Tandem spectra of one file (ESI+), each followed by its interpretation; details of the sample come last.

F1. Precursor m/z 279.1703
72.0808:940 = C4H10N+
120.0808:1000 = C8H10N+ loss of C7H13NO3
173.0965:76 = C12H13O+ loss of C3H10N2O2
191.0708:74 = C11H11O3+ loss of C4H12N2
202.0777:555
203.0840:108
205.0867:72 = C12H13O3+ loss of C3H10N2
215.1069:83 = C14H15O2+ loss of CH8N2O
219.0665:86
219.1015:147 = C13H15O3+ loss of C2H8N2
233.1169:109 = C14H17O3+ loss of CH6N2
247.1093:90
261.1121:95
279.1711:645 = C15H23N2O3+ precursor
Assignment: Likely formula C15H22N2O3 ([M+H]+, ion C15H23N2O3+). Class: Carboxylic acids and derivatives. Estimated probability 0.90. RT 3.9 min.

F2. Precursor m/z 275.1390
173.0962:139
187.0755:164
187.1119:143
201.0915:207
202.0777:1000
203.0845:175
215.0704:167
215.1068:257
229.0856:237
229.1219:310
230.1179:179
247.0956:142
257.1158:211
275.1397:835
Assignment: Ion formula probably C15H19N2O3+. Another ion of the same compound would help confirm this. RT 3.9 min.

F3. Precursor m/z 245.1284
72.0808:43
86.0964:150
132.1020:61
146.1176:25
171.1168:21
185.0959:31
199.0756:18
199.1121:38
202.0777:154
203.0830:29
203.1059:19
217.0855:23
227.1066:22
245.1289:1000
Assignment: Low-mass fragments fit 171.1168 C13H15+, 86.0964 C5H12N+, 72.0808 C4H10N+. Possible markers: 86.0964 (leucine or isoleucine immonium). No formula scored well. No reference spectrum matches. RT 4.0 min.

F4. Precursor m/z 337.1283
202.0777:1000
203.0845:187
203.1065:188 = C13H15O2+ loss of C4H6O5
217.0865:179 = C13H13O3+ loss of C4H8O4
231.1016:299 = C14H15O3+ loss of C3H6O4
245.1301:486
273.1109:208
277.1195:258
279.9461:258
291.1213:206
291.1357:307
301.1061:200 = C17H17O5+ loss of 2 H2O
305.1170:285
319.1188:409
Assignment: Likely formula C17H20O7 ([M+H]+, ion C17H21O7+). Estimated probability 0.82. RT 4.0 min.

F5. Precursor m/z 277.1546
70.0651:64 = C4H8N+
120.0807:298 = C8H10N+ loss of C7H11NO3
130.0863:1000 = C6H12NO2+ loss of C9H9NO
157.0761:173 = C10H9N2+ loss of C5H12O3
175.0869:52 = C10H11N2O+ loss of C5H10O2
202.0777:176
203.1062:48 = C13H15O2+ loss of C2H6N2O
217.0861:64 = C13H13O3+ loss of C2H8N2
217.0979:145 = C12H13N2O2+ loss of C3H8O
231.1014:86 = C14H15O3+ loss of CH6N2
235.1088:49
245.0934:53
259.0968:49
277.1562:424 = C15H21N2O3+ precursor
Assignment: Likely formula C15H20N2O3 ([M+H]+, ion C15H21N2O3+). Estimated probability 0.79. RT 4.0 min.

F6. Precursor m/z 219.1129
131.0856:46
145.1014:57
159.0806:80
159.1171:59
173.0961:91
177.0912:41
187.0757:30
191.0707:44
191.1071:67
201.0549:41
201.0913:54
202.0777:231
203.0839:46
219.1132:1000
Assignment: Ion formula probably C12H15N2O2+. RT 4.0 min.

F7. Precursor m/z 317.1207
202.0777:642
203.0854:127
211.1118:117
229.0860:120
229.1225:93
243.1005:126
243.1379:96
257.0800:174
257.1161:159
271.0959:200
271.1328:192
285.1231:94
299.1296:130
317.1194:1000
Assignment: Likely calcium adduct ion: CaC12H25N2O3S+. Estimated probability 0.64. RT 4.0 min.

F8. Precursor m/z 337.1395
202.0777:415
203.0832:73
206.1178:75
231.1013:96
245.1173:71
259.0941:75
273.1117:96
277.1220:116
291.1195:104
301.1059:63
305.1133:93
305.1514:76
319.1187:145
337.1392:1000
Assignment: Ion formula probably C16H21N2O6+. This spectrum alone may not be enough to confirm it. RT 4.1 min.

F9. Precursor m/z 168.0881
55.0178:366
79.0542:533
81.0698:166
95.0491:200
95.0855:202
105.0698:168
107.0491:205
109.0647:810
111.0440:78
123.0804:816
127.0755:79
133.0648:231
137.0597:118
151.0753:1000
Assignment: Ion formula C6H10N5O+; adduct and structure open. A better scan would help confirm this. RT 4.1 min.

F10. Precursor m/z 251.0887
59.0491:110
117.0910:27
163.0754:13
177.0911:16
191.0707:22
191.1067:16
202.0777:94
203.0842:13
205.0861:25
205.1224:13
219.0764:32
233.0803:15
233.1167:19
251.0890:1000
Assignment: Ion formula C11H16NaO5+; adduct and structure open. Another ion of the same compound would help confirm this. RT 4.1 min.

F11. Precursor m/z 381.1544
202.0777:1000
203.0838:187
231.1011:145 = C14H15O3+ loss of C5H10O5
275.0906:138 = C15H15O5+ loss of C4H10O3
285.1114:158 = C17H17O4+ loss of C2H8O4
303.0864:144 = C16H15O6+ loss of C3H10O2
303.1195:155
317.1364:202
335.1104:197
335.1472:138
345.1314:202
349.1389:302
363.1049:199
363.1485:328
Assignment: Likely formula C19H24O8 ([M+H]+, ion C19H25O8+). Estimated probability 0.90. RT 4.1 min.

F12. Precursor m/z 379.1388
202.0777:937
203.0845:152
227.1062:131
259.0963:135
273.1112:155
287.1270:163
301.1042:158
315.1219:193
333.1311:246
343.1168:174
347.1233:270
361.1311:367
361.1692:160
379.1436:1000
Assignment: Precursor loses 2 H2O to 343.1168, CH2O2 + H2O to 315.1219. No formula scored well. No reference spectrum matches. RT 4.1 min.

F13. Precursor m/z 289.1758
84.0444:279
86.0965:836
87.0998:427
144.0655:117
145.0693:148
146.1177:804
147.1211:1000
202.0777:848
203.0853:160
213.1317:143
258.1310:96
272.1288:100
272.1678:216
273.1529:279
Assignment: Likely formula C13H24N2O5 ([M+H]+, ion C13H25N2O5+). Much of the strong signal is not assigned to this ion. RT 4.1 min.

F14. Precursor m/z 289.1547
84.0443:230 = C4H6NO+
86.0964:815 = C5H12N+
144.0655:158 = C6H10NO3+ loss of C10H11N
146.1176:1000 = C7H16NO2+ loss of C9H5NO
197.1283:63 = C10H17N2O2+ loss of C6H4O
201.0914:55 = C13H13O2+ loss of C3H8N2O
202.0777:300
203.0835:64
211.1442:64
212.1282:109 = C11H18NO3+ loss of C5H3N
257.1289:65 = C15H17N2O2+ loss of CH4O
271.1653:145
272.1490:169
289.1548:296 = C16H21N2O3+ precursor
Assignment: Likely formula C16H20N2O3 ([M+H]+, ion C16H21N2O3+). Estimated probability 0.77. RT 4.1 min.

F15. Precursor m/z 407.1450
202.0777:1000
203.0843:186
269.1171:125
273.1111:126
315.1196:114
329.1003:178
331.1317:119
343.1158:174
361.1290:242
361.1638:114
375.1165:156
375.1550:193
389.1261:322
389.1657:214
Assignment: No formula scored well. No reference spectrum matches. RT 4.1 min.

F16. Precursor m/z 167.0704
84.9597:101
93.0698:143 = C7H9+ loss of C2H2O3
95.0491:174 = C6H7O+ loss of C3H4O2
107.0491:367 = C7H7O+ loss of C2H4O2
107.0855:394
109.0647:295 = C7H9O+ loss of C2H2O2
111.0804:114 = C7H11O+ loss of C2O2
121.0648:291 = C8H9O+ loss of CH2O2
121.1011:180
125.0597:73 = C7H9O2+ loss of C2H2O
137.0962:75
139.0754:784 = C8H11O2+ loss of CO
149.0961:506
167.0703:1000 = C9H11O3+ precursor
Assignment: Likely formula C9H10O3 ([M+H]+, ion C9H11O3+). Estimated probability 0.73. RT 4.2 min.

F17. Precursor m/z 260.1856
99.0440:1000 = C5H7O2+ loss of C8H19NO2
158.1178:14
201.1121:151 = C10H17O4+ loss of C3H9N
202.0777:124
203.0825:22
260.1856:679 = C13H26NO4+ precursor
Assignment: Likely formula C13H26NO4 ([M]+, ion C13H26NO4+). Class: Fatty Acyls. Estimated probability 0.72. RT 4.2 min.
Ranked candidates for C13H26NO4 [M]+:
- COC(=O)CC(C[N+](C)(C)C)OC(=O)CC(C)C (in silico), p=14%
- [4-carboxy-3-(3-methylbutanoyloxy)butyl]-trimethylazanium, CC(C)CC(=O)OC(CC[N+](C)(C)C)CC(=O)O, p=5%
- none of these, p=81%

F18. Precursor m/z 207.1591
57.0335:48 = C3H5O+ loss of C7H18O3
59.0491:137 = C3H7O+ loss of C7H16O3
73.0648:1000 = C4H9O+ loss of C6H14O3
119.0855:27
131.1067:85 = C7H15O2+ loss of C3H8O2
133.1012:25
147.0439:27
147.0805:50
161.0960:44
179.0706:23
179.1066:37
189.0910:31
190.0863:61
202.0777:107
Assignment: Likely formula C10H22O4 ([M+H]+, ion C10H23O4+). Class: Organooxygen compounds. A better scan would help confirm this. Estimated probability 0.87. RT 4.2 min.
Ranked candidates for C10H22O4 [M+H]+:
- COCC(C)OCC(C)OCC(C)O, p=18%
- 2-[2-(2-methoxypropoxy)propoxy]propan-1-ol, COC(C)COC(C)COC(C)CO, p=3%
- none of these, p=79%

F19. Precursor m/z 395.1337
202.0777:867
203.0840:190
271.0962:223 = C16H15O4+ loss of C3H8O5
285.1117:168 = C17H17O4+ loss of C2H6O5
289.1057:185
303.1198:180
317.0999:211
331.1154:202
349.1289:275 = C18H21O7+ loss of CH2O2
363.1159:176
363.1539:169
377.1244:357
377.1631:201
395.1351:1000 = C19H23O9+ precursor
Assignment: Likely formula C19H22O9 ([M+H]+, ion C19H23O9+). Estimated probability 0.85. RT 4.2 min.

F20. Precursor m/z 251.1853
57.0335:55 = C3H5O+ loss of C9H22O4
59.0491:1000 = C3H7O+ loss of C9H20O4
99.0805:20
117.0910:206 = C6H13O2+ loss of C6H14O3
175.1329:32
177.0913:28
191.0707:34
191.1068:32
202.0777:110
203.0853:23
205.0860:28
205.1229:26
233.1171:31
251.1850:55 = C12H27O5+ precursor
Assignment: Tentatively Tetrapropylene glycol, CC(O)COC(C)COC(C)COC(C)CO (C12H26O5, [M+H]+). Class: Organooxygen compounds. Estimated probability 0.50. RT 4.3 min.
Ranked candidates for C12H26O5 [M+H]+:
- Tetrapropylene glycol, CC(O)COC(C)COC(C)COC(C)CO, p=50%
- CC(O)COCC(C)OC(C)COCC(C)O, p=7%
- 1-[2-[2-(2-hydroxypropoxy)propoxy]propoxy]propan-2-ol, CC(O)COCC(C)OCC(C)OCC(C)O, p=6%
- 3-[3-[3-(3-hydroxypropoxy)propoxy]propoxy]propan-1-ol, OCCCOCCCOCCCOCCCO, p=4%
- none of these, p=33%

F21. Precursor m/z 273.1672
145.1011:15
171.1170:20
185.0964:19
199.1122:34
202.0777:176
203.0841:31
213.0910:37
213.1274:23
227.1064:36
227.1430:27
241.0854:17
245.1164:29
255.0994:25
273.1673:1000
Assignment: Ion formula C12H26NaO5+; adduct and structure open. Another ion of the same compound would help confirm this. RT 4.3 min.

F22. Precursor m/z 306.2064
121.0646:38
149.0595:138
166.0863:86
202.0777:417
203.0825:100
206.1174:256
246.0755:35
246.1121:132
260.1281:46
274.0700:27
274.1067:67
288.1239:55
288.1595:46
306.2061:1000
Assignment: Ion formula probably C18H28NO3+. RT 4.3 min.

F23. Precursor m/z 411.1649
202.0777:1000
203.0846:185
287.1274:154 = C17H19O4+ loss of C3H8O5
301.1073:151 = C17H17O5+ loss of C3H10O4
333.0946:183
347.1488:172 = C19H23O6+ loss of CH2O2 + H2O
361.0905:160
361.1261:148
365.1195:183
375.1451:175
379.1505:222
393.1183:284
393.1541:274 = C20H25O8+ loss of H2O
411.1694:425 = C20H27O9+ precursor
Assignment: Likely formula C20H26O9 ([M+H]+, ion C20H27O9+). Estimated probability 0.71. RT 4.3 min.

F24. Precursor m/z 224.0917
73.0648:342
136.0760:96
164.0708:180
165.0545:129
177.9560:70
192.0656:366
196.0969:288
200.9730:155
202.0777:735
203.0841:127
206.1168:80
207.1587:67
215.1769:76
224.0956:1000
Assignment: Precursor loses CO to 196.0969, CH4O to 192.0656, C2H4O2 to 164.0708. Low-mass fragments fit 136.0760 C8H10NO+, 73.0648 C4H9O+. No formula scored well. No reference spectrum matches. RT 4.3 min.

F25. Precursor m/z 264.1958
58.0651:23 = C3H8N+
69.0698:14 = C5H9+ loss of C11H17NO2
91.0542:230 = C7H7+ loss of C9H19NO2
129.0910:16 = C7H13O2+ loss of C9H13N
172.1333:182 = C9H18NO2+ loss of C7H8
202.0777:138
203.0852:24
204.0653:11
204.1018:14
232.0966:17
232.1334:18
246.0762:12
246.1105:17
264.1958:1000 = C16H26NO2+ precursor
Assignment: Likely formula C16H26NO2 ([M]+, ion C16H26NO2+). Estimated probability 0.74. RT 4.4 min.
Ranked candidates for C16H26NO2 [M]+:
- COC(=O)CCCCC[N+](C)(C)Cc1ccccc1 (in silico), p=7%
- C[N+](C)(CCCCCCC(=O)O)Cc1ccccc1 (in silico), p=4%
- none of these, p=89%

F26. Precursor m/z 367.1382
201.0909:173 = C13H13O2+ loss of C5H10O6
202.0777:1000
243.1013:193 = C15H15O3+ loss of C3H8O5
257.1176:166 = C16H17O3+ loss of C2H6O5
261.1119:193 = C15H17O4+ loss of C3H6O4
275.1265:168
289.1055:250
303.1212:316
317.0998:170
321.1307:274
331.1172:202 = C18H19O6+ loss of 2 H2O
335.1244:211
349.1260:428
367.1392:878 = C18H23O8+ precursor
Assignment: Likely formula C18H22O8 ([M+H]+, ion C18H23O8+). Estimated probability 0.87. RT 4.4 min.

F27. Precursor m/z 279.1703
72.0808:716 = C4H10N+
120.0808:290 = C8H10N+ loss of C7H13NO3
173.0963:44 = C12H13O+ loss of C3H10N2O2
180.1020:1000 = C10H14NO2+ loss of C5H9NO
191.0816:38
202.0777:194
203.0832:40
219.0648:33
219.0767:47
219.1018:57 = C13H15O3+ loss of C2H8N2
233.0808:31
233.1173:67 = C14H17O3+ loss of CH6N2
261.1106:60
279.1718:156 = C15H23N2O3+ precursor
Assignment: [M+H]+ of C15H22N2O3; a weak lead is COC(=O)C(Cc1ccccc1)NC(=O)C(N)C(C)C or something close to it. Class: Carboxylic acids and derivatives. Estimated probability 0.55. RT 4.4 min.
Ranked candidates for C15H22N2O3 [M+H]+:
- COC(=O)C(Cc1ccccc1)NC(=O)C(N)C(C)C, p=55%
- methyl 2-(2-aminopentanoylamino)-3-phenylpropanoate, CCCC(N)C(=O)NC(Cc1ccccc1)C(=O)OC, p=8%
- none of these, p=37%

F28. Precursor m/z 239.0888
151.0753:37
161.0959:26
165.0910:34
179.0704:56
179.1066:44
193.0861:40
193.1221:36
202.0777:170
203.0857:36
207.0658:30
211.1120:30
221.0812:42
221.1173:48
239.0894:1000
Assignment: Ion formula probably C10H16NaO5+. Another ion of the same compound would help confirm this. RT 4.4 min.

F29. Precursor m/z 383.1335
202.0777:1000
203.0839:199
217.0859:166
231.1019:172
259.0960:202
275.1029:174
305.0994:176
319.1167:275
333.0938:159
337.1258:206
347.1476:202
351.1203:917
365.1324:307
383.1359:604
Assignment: Ion formula probably C18H23O9+. A better scan would help confirm this. RT 4.4 min.

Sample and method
Listed for the study as a whole: Synechococcus, environmental samples
MS platform: Orbitrap Exploris 480
Study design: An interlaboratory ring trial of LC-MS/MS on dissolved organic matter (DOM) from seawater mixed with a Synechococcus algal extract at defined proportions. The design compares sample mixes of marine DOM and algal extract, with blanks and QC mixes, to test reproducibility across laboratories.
Run details: method: Pos mode, MS2, Orbitrap Exploris 480, C18; material: DOM extract with low algal extract (5 ug)
Study: DOM Interlab Ring Trial LCMS - Lab 26
Tags: LCMS, DOM, Algal, Interlab
